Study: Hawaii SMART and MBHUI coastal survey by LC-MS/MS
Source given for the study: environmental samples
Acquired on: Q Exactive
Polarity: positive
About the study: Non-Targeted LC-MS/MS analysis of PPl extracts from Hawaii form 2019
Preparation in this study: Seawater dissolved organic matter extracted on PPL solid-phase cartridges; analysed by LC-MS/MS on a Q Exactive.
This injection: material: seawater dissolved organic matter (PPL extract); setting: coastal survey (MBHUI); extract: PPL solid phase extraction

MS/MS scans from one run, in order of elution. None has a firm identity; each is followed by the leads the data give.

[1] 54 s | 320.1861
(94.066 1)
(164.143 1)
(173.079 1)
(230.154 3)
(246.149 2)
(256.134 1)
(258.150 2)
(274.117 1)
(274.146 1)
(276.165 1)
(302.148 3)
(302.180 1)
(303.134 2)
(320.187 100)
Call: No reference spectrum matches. No confident formula. Neutral losses: C2H6O to 274.146. Fragments with one fitting formula: 164.143 C11H18N+, 94.066 C6H8N+.

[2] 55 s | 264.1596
(160.112 1) (C11H14N+)
(176.107 1) (C11H14NO+)
(190.086 1) (C11H12NO2+)
(190.122 1) (C12H16NO+)
(202.122 1)
(204.102 1) (C12H14NO2+)
(218.117 3) (C13H16NO2+)
(218.153 1)
(220.133 1) (C13H18NO2+)
(228.103 1)
(246.112 7)
(246.150 2) (C15H20NO2+)
(247.108 1)
(264.160 100) (C15H22NO3+ (precursor))
Call: Composition C15H22NO3+; not identified further.

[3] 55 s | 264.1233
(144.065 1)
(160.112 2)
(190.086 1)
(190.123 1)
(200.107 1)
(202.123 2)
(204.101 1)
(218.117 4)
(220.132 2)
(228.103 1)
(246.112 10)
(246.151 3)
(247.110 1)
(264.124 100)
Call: Composition C14H18NO4+; not identified further. A better scan would help confirm this.

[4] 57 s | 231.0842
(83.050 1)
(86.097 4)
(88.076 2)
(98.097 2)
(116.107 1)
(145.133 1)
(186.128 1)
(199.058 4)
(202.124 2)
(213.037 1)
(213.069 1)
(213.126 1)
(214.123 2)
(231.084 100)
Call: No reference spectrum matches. No confident formula. Neutral losses: CH4O to 199.058. Fragments with one fitting formula: 88.076 C4H10NO+.

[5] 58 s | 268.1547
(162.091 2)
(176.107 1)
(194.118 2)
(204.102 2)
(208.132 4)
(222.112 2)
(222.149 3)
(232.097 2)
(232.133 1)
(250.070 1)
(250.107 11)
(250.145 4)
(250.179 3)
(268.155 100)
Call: Composition C14H22NO4+; not identified further.

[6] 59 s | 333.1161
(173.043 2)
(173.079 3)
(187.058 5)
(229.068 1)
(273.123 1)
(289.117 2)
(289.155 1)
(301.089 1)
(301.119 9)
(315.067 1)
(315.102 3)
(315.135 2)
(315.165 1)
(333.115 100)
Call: Likely calcium adduct ion: CaC12H25N2O4S+.

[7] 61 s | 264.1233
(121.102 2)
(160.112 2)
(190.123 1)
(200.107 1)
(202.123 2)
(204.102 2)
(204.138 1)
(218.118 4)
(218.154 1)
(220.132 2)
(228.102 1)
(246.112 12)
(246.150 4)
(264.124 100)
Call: Composition C14H18NO4+; not identified further.

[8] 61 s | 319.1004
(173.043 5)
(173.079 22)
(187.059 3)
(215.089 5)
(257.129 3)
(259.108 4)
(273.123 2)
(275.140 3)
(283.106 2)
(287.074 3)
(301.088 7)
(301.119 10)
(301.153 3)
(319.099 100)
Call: Likely calcium adduct ion: CaC11H23N2O4S+.

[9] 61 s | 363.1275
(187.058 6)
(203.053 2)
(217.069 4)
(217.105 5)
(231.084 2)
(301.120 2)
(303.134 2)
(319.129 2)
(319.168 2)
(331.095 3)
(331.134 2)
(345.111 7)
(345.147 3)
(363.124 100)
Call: Likely calcium adduct ion: CaC13H27N2O5S+.

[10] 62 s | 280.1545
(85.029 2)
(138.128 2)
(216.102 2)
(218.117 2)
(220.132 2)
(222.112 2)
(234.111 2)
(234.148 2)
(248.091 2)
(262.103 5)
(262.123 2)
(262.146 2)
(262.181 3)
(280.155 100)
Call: Composition C15H22NO4+; not identified further. A better scan would help confirm this.

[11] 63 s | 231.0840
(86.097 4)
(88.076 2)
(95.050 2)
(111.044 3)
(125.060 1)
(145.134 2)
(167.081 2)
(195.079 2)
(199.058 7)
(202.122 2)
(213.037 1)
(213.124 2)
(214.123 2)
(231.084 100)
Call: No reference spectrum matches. No confident formula. Neutral losses: CH4O to 199.058. Fragments with one fitting formula: 95.050 C6H7O+, 88.076 C4H10NO+.

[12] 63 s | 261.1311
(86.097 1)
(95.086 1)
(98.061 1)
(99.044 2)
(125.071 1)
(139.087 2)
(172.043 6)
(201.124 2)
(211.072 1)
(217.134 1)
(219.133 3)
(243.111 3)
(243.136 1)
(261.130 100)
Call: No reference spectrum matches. No confident formula. Fragments with one fitting formula: 139.087 C7H11N2O+, 98.061 C5H8NO+, 95.086 C7H11+, 86.097 C5H12N+.

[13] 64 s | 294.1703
(99.044 1) (C5H7O2+)
(111.044 2) (C6H7O2+)
(230.119 2) (C14H16NO2+)
(232.096 1)
(234.113 2) (C13H16NO3+)
(248.089 2)
(248.126 2)
(249.125 1)
(258.115 2)
(276.088 2)
(276.124 7)
(276.162 1)
(277.120 3)
(294.171 100) (C16H24NO4+ (precursor))
Call: Composition C16H24NO4+; not identified further. A better scan would help confirm this.

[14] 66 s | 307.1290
(83.050 2) (C5H7O+)
(85.029 3) (C4H5O2+)
(99.045 3) (C5H7O2+)
(111.044 2) (C6H7O2+)
(244.096 3)
(245.130 4) (C14H17N2O2+)
(261.123 7) (C14H17N2O3+)
(263.140 3) (C14H19N2O3+)
(271.105 2)
(289.081 3)
(289.118 17)
(289.154 3)
(290.104 2) (C15H16NO5+)
(307.130 100) (C15H19N2O5+ (precursor))
Call: Composition C15H19N2O5+; not identified further.

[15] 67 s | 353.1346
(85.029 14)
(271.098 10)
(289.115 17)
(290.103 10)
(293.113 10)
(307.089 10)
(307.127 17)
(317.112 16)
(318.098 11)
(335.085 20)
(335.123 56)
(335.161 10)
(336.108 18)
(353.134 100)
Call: Best ion formula, uncertain: C16H21N2O7+.

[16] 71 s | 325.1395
(85.029 11) (C4H5O2+)
(95.050 7) (C6H7O+)
(125.060 7) (C7H9O2+)
(173.097 6) (C12H13O+)
(261.123 8)
(262.109 8) (C14H16NO4+)
(279.096 9)
(279.133 9)
(280.120 7) (C14H18NO5+)
(289.117 13)
(307.092 19)
(307.129 33)
(308.115 14) (C15H18NO6+)
(325.141 100) (C15H21N2O6+ (precursor))
Call: Ion C15H21N2O6+, likely [M+H]+ of C15H20N2O6; structure open.

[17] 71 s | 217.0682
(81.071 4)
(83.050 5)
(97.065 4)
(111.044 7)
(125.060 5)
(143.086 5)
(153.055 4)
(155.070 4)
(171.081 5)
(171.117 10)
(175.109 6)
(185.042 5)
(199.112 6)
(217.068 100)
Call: Best ion formula, uncertain: C7H14NaO6+. A better scan would help confirm this.

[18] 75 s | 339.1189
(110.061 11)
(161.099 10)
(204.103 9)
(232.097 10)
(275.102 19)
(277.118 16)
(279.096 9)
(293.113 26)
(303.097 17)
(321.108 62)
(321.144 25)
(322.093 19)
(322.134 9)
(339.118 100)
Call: Ion C15H19N2O7+, likely [M+H]+ of C15H18N2O7; structure open.

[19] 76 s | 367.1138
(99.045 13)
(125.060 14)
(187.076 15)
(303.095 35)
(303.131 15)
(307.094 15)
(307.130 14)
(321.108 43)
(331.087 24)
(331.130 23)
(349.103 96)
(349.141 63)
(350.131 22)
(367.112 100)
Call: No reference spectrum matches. No confident formula. Neutral losses: C2H4O2 to 307.094. Fragments with one fitting formula: 125.060 C7H9O2+, 99.045 C5H7O2+.

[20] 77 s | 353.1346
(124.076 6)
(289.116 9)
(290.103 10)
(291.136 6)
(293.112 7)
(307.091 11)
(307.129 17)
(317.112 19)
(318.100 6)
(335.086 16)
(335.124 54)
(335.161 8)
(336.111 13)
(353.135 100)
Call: Best ion formula, uncertain: C16H21N2O7+.

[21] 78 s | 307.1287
(83.050 3) (C5H7O+)
(85.029 4) (C4H5O2+)
(99.045 3) (C5H7O2+)
(111.044 3) (C6H7O2+)
(201.091 3) (C13H13O2+)
(245.129 4) (C14H17N2O2+)
(261.122 5)
(263.140 3) (C14H19N2O3+)
(271.107 3)
(289.082 5)
(289.118 16) (C15H17N2O4+)
(289.154 4)
(290.104 3) (C15H16NO5+)
(307.129 100) (C15H19N2O5+ (precursor))
Call: Best ion formula, uncertain: C15H19N2O5+.

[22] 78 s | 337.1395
(85.029 5) (C4H5O2+)
(99.045 4) (C5H7O2+)
(111.044 5) (C6H7O2+)
(173.097 4) (C12H13O+)
(273.121 6) (C12H19NO6+•)
(277.119 4) (C14H17N2O4+)
(291.097 9)
(291.133 8)
(301.118 7)
(319.092 13)
(319.129 33) (C16H19N2O5+)
(319.164 7)
(320.118 6)
(337.140 100) (C16H21N2O6+ (precursor))
Call: Best ion formula, uncertain: C16H21N2O6+.

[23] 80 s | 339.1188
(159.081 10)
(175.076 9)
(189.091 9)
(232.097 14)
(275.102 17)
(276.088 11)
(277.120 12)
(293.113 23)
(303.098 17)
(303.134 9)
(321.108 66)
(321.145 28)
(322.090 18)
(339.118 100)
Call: Best ion formula, uncertain: C15H19N2O7+.

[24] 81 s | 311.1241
(204.103 7) (C12H14NO2+)
(220.097 6) (C12H14NO3+)
(247.108 10) (C13H15N2O3+)
(248.091 7)
(249.123 6)
(251.103 5) (C12H15N2O4+)
(265.119 16) (C13H17N2O4+)
(266.102 8)
(275.102 14)
(275.138 7)
(293.114 60) (C14H17N2O5+)
(293.151 15)
(294.098 12) (C14H16NO6+)
(311.124 100) (C14H19N2O6+ (precursor))
Call: Ion C14H19N2O6+, likely [M+H]+ of C14H18N2O6; structure open.

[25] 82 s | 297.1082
(124.076 18) (C7H10NO+)
(190.087 13) (C11H12NO2+)
(233.129 13)
(234.077 14) (C12H12NO4+)
(235.108 13) (C12H15N2O3+)
(251.104 32) (C12H15N2O4+)
(251.141 14)
(261.088 18) (C13H13N2O4+)
(261.124 17)
(279.098 77) (C13H15N2O5+)
(279.134 53)
(280.082 19) (C13H14NO6+)
(280.119 19)
(297.108 100) (C13H17N2O6+ (precursor))
Call: Best ion formula, uncertain: C13H17N2O6+.

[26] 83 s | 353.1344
(275.102 7)
(289.117 14) (C12H19NO7+•)
(290.104 7) (C15H16NO5+)
(291.134 9) (C15H19N2O4+)
(293.112 8)
(307.090 8)
(307.128 17)
(308.115 10) (C15H18NO6+)
(317.113 24)
(335.085 16)
(335.124 56) (C16H19N2O6+)
(335.160 8)
(336.108 12)
(353.134 100) (C16H21N2O7+ (precursor))
Call: Best ion formula, uncertain: C16H21N2O7+.

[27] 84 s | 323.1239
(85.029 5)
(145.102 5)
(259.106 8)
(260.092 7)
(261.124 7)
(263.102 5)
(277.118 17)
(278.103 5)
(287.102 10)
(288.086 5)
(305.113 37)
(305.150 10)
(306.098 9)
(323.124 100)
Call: Composition C15H19N2O6+; not identified further.

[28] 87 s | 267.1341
(99.044 3) (C5H7O2+)
(105.070 3) (C8H9+)
(119.086 5) (C9H11+)
(120.081 3) (C8H10N+)
(147.081 3) (C10H11O+)
(179.082 3) (C9H11N2O2+)
(204.103 3) (C12H14NO2+)
(221.131 6)
(222.113 3) (C12H16NO3+)
(231.113 4) (C13H15N2O2+)
(249.092 9)
(249.124 23) (C13H17N2O3+)
(250.108 5) (C13H16NO4+)
(267.135 100) (C13H19N2O4+ (precursor))
Call: Best ion formula, uncertain: C13H19N2O4+.

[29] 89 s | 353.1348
(243.103 9) (C15H15O3+)
(246.114 8) (C14H16NO3+)
(263.103 9) (C13H15N2O4+)
(289.117 15) (C12H19NO7+•)
(290.103 10) (C15H16NO5+)
(291.134 11) (C15H19N2O4+)
(307.092 12)
(307.129 24)
(317.113 22)
(318.100 12)
(335.085 19)
(335.125 76) (C16H19N2O6+)
(336.109 24) (C16H18NO7+)
(353.135 100) (C16H21N2O7+ (precursor))
Call: Best ion formula, uncertain: C16H21N2O7+.
